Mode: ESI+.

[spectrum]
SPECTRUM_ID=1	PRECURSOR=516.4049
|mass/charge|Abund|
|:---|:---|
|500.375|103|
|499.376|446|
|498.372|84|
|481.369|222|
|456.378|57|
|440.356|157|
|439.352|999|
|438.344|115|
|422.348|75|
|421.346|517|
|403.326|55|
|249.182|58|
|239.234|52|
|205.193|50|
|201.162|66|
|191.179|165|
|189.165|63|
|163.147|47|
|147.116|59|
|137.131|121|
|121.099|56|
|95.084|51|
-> Neutral losses: H2O + NH3 to 481.369. Fragments with one fitting formula: 147.116 C11H15+, 137.131 C10H17+. No confident formula. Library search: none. Retention time: 804 s.

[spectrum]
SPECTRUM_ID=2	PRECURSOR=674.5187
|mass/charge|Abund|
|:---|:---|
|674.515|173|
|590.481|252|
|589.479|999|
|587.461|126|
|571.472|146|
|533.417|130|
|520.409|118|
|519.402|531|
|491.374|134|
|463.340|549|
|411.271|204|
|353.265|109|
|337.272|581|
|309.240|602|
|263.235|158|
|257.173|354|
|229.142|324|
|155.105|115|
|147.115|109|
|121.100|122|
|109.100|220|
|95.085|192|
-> Fragments with one fitting formula: 109.100 C8H13+, 95.085 C7H11+. No confident formula. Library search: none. Retention time: 805 s.

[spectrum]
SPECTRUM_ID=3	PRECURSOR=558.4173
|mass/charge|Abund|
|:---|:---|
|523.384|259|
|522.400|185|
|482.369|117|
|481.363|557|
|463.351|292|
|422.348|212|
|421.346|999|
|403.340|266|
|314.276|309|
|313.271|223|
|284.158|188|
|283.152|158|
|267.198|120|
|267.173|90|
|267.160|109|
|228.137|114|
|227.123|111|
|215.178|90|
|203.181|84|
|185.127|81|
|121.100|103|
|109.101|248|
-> Fragments with one fitting formula: 109.101 C8H13+. No confident formula. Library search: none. Retention time: 805 s.

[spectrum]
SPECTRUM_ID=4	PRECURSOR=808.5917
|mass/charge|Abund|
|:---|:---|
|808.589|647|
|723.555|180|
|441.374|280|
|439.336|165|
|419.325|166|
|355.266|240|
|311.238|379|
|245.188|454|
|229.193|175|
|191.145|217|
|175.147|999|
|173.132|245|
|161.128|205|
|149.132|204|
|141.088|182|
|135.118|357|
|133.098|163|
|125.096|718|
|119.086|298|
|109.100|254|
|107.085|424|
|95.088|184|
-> Fragments with one fitting formula: 125.096 C8H13O+, 109.100 C8H13+, 107.085 C8H11+. No confident formula. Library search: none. Retention time: 806 s.

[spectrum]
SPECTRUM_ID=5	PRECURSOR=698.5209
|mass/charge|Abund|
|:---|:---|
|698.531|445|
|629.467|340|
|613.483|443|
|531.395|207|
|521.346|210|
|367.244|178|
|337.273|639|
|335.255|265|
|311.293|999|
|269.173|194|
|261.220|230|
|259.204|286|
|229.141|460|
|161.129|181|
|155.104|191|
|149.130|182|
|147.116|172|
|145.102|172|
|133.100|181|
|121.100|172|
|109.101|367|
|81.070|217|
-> Fragments with one fitting formula: 147.116 C11H15+, 133.100 C10H13+, 109.101 C8H13+, 81.070 C6H9+. No confident formula. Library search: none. Retention time: 806 s.

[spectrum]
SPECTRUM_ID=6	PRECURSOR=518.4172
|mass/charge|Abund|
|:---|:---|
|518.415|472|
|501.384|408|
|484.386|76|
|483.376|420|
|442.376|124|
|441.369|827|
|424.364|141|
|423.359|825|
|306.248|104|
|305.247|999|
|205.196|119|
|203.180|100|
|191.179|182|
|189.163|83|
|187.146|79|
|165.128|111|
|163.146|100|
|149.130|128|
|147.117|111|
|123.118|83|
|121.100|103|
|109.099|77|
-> The ion is C32H56NO4+. This scan alone may not settle the call. Retention time: 807 s.

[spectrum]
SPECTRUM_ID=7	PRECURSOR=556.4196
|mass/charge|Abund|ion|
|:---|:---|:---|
|522.384|120||
|521.381|596|C31H53O6+ (loss of H2O + NH3)|
|314.272|136||
|313.270|999|C19H37O3+|
|313.174|30||
|284.156|111||
|283.153|949|C15H23O5+|
|227.128|360||
|209.116|115|C12H17O3+|
|181.121|41|C11H17O2+|
|163.111|105|C11H15O+|
|135.117|45|C10H15+|
-> Best ion formula, uncertain: C31H58NO7+. Retention time: 807 s.

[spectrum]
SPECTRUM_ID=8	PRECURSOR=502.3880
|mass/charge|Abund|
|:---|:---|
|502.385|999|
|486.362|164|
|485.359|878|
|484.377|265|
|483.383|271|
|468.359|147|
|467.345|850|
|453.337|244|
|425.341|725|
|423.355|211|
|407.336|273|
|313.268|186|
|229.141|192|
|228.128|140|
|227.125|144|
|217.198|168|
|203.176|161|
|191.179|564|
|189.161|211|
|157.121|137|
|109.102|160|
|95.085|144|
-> Best ion formula, uncertain: C31H52NO4+. Retention time: 807 s.

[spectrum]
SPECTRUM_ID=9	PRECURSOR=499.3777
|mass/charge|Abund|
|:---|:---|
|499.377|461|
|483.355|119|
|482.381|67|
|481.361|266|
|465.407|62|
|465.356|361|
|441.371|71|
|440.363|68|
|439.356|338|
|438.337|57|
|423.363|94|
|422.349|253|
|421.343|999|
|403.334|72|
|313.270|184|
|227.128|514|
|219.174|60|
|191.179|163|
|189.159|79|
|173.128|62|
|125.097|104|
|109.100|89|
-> Best ion formula, uncertain: C32H51O4+. This scan alone may not settle the call. Retention time: 808 s.

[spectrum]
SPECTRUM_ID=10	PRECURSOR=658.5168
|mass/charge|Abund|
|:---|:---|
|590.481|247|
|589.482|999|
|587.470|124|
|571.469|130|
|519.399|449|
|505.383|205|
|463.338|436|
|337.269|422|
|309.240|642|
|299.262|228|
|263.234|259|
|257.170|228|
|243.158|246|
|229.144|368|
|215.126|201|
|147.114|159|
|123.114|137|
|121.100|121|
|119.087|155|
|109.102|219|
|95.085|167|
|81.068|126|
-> Fragments with one fitting formula: 95.085 C7H11+. No confident formula. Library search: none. Retention time: 808 s.

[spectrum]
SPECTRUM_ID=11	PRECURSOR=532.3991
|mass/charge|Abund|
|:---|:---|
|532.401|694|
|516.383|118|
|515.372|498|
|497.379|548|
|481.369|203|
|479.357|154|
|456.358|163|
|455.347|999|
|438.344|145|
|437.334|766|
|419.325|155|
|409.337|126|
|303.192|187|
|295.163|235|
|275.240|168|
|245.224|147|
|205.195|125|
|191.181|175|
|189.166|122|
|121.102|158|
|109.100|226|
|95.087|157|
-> Neutral losses: NH3 to 515.372. Fragments with one fitting formula: 109.100 C8H13+. No confident formula. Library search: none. Retention time: 811 s.

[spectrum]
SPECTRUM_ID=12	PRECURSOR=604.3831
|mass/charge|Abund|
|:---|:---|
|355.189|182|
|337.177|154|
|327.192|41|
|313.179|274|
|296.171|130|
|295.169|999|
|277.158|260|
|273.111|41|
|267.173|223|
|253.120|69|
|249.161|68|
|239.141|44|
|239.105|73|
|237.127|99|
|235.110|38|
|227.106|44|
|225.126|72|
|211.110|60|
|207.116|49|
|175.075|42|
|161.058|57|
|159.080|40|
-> Likely formula C34H50O8 ([M+NH4]+, ion C34H54NO8+). Retention time: 814 s.

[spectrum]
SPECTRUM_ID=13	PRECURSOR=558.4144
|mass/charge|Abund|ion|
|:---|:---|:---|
|523.375|98|C34H51O4+ (loss of H2O + NH3)|
|482.370|53||
|481.365|255|C32H49O3+ (loss of C2H7NO2)|
|464.357|49||
|463.353|263|C32H47O2+ (loss of C2H9NO3)|
|422.346|196||
|421.344|999|C30H45O+ (loss of C4H11NO4)|
|404.339|46||
|403.334|258||
|243.209|72|C18H27+|
|217.195|75|C16H25+|
|203.142|50|C14H19O+|
|199.145|60||
|187.147|75|C14H19+|
|179.141|44|C12H19O+|
|175.147|88|C13H19+|
|173.132|63|C13H17+|
|161.131|93|C12H17+|
|147.115|49|C11H15+|
|135.116|54|C10H15+|
|121.101|50||
|109.100|158|C8H13+|
-> Best ion formula, uncertain: C34H56NO5+. (p = 0.69). Retention time: 814 s.

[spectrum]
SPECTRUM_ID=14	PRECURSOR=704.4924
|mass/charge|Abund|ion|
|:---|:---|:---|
|704.485|243|C37H70NO11+ (precursor)|
|493.385|76|C30H53O5+|
|468.371|107||
|467.370|537|C28H51O5+|
|355.283|58|C21H39O4+|
|314.279|136||
|313.273|999|C19H37O3+|
|267.159|83||
|255.157|130|C14H23O4+|
|241.145|62||
|239.236|85|C16H31O+|
|229.143|217|C12H21O4+|
|227.130|62||
|165.127|86|C11H17O+|
|163.110|160|C11H15O+|
|155.104|104||
|145.099|61||
|135.118|118||
|119.087|64||
|109.100|159|C8H13+|
|97.064|65|C6H9O+|
|95.084|94|C7H11+|
-> Best ion formula, uncertain: C37H70NO11+. (p = 0.77). Retention time: 815 s.

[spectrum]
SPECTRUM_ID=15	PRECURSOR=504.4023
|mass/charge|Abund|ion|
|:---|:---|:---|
|504.406|203|C31H54NO4+ (precursor)|
|488.376|189||
|487.374|999|C31H51O4+ (loss of NH3)|
|470.372|70||
|469.368|352||
|455.348|122|C30H47O3+ (loss of CH7NO)|
|454.376|70||
|453.368|333||
|451.356|88|C31H47O2+ (loss of 2 H2O + NH3)|
|437.341|75||
|411.330|68||
|345.276|66|C23H37O2+ (loss of C8H17NO2)|
|329.250|82||
|217.196|84||
|203.179|78||
|201.163|92|C15H21+|
|191.179|92||
|161.132|67|C12H17+|
|157.121|177|C9H17O2+|
|109.101|125|C8H13+|
|107.085|68|C8H11+|
|95.085|65|C7H11+|
-> Best ion formula, uncertain: C31H54NO4+. (p = 0.88). Retention time: 816 s.

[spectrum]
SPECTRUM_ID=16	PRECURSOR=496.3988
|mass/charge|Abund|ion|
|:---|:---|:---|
|479.360|33||
|462.361|217||
|461.361|999|C29H49O4+ (loss of H2O + NH3)|
|437.340|110||
|429.370|56||
|428.361|348||
|401.336|50||
|165.091|76||
-> Likely formula C29H50O5 ([M+NH4]+, ion C29H54NO5+). (p = 0.70). Retention time: 817 s.

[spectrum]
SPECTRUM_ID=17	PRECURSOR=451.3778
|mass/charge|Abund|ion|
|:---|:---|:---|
|434.369|239||
|433.366|999|C28H49O3+ (loss of H2O)|
|416.355|35||
|415.356|50||
|398.350|36||
|397.343|54|C28H45O+ (loss of 3 H2O)|
|363.325|48||
|167.069|482|C9H11O3+|
|125.059|50|C7H9O2+|
|97.028|32||
-> Likely formula C28H50O4 ([M+H]+, ion C28H51O4+). (p = 0.81). Retention time: 823 s.

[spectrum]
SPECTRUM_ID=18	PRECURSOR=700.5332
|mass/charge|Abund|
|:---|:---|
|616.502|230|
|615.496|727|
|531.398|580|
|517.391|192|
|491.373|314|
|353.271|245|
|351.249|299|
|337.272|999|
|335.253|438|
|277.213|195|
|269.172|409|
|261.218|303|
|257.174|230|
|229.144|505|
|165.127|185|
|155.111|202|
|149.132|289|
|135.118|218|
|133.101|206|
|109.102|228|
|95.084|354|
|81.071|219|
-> Fragments with one fitting formula: 165.127 C11H17O+, 133.101 C10H13+, 95.084 C7H11+. No confident formula. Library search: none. Retention time: 825 s.

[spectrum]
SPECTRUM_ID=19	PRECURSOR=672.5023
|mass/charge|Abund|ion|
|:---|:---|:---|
|603.459|102||
|507.397|138||
|467.373|349||
|314.273|155||
|313.271|999|C19H37O3+|
|311.148|78||
|297.165|88||
|289.177|96|C18H25O3+|
|273.188|104||
|267.161|88||
|239.236|98|C16H31O+|
|229.142|93|C12H21O4+|
|227.124|70||
|173.115|67||
|135.080|167|C9H11O+|
|125.096|92||
|119.085|84|C9H11+|
|109.100|79|C8H13+|
|109.064|87|C7H9O+|
|97.065|169|C6H9O+|
|95.084|66||
|79.054|71|C6H7+|
-> Likely formula C37H66O9 ([M+NH4]+, ion C37H70NO9+). (p = 0.74). Retention time: 825 s.

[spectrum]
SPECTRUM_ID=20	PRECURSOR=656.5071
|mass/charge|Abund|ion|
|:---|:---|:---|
|588.465|179||
|587.461|999||
|535.396|604||
|507.372|164||
|479.335|607||
|353.266|764|C21H37O4+|
|337.272|433|C21H37O3+|
|325.239|459|C22H31NO+•|
|313.270|223||
|311.162|202|C20H23O3+|
|309.241|380|C19H33O3+|
|279.229|230|C18H31O2+|
|251.234|291||
|251.199|457|C16H27O2+|
|199.096|138||
|183.137|457|C11H19O2+|
|137.131|146|C10H17+|
|135.113|116||
|121.098|116||
|109.101|301|C8H13+|
|95.084|144|C7H11+|
|81.069|129|C6H9+|
-> Best ion formula, uncertain: C37H70NO8+. (p = 0.57). Retention time: 826 s.

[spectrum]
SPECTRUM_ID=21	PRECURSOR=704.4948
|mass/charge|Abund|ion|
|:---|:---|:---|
|704.494|186|C37H70NO11+ (precursor)|
|467.373|228||
|397.223|109||
|314.269|93||
|313.272|999|C19H37O3+|
|283.150|62||
|267.158|125|C15H23O4+|
|239.234|85||
|229.141|97|C12H21O4+|
|199.133|95||
|193.123|68||
|163.112|88||
|125.093|65||
|123.043|54|C7H7O2+|
|119.086|53||
|109.101|104|C8H13+|
|97.101|65|C7H13+|
|95.085|150|C7H11+|
|91.054|51|C7H7+|
|85.101|57|C6H13+|
|83.087|54||
|81.068|62||
-> Best ion formula, uncertain: C37H70NO11+. (p = 0.53). Retention time: 829 s.

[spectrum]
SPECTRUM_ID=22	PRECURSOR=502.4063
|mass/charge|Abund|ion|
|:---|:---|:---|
|502.403|72|C28H56NO6+ (precursor)|
|485.362|76||
|468.372|101||
|467.369|552|C28H51O5+ (loss of H2O + NH3)|
|425.338|42||
|314.276|105||
|313.272|766|C19H37O3+ (loss of C9H19NO3)|
|230.144|86||
|229.143|999|C12H21O4+|
|191.179|45||
|189.163|35||
|173.118|41||
|155.106|66|C9H15O2+|
|109.100|47|C8H13+|
-> Best ion formula, uncertain: C28H56NO6+. Retention time: 831 s.

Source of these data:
Organism: Euphorbia abdelkuri
Mass spectrometer: maXis
This injection: setting: botanical garden greenhouse; extract: ethyl acetate then acetonitrile; material: whole plant, pooled specimens; method: LC-MS/MS reverse phase C18, ESI positive, qTOF maXis II
Data set: Metabolomic profiles of 43 Euphorbia species
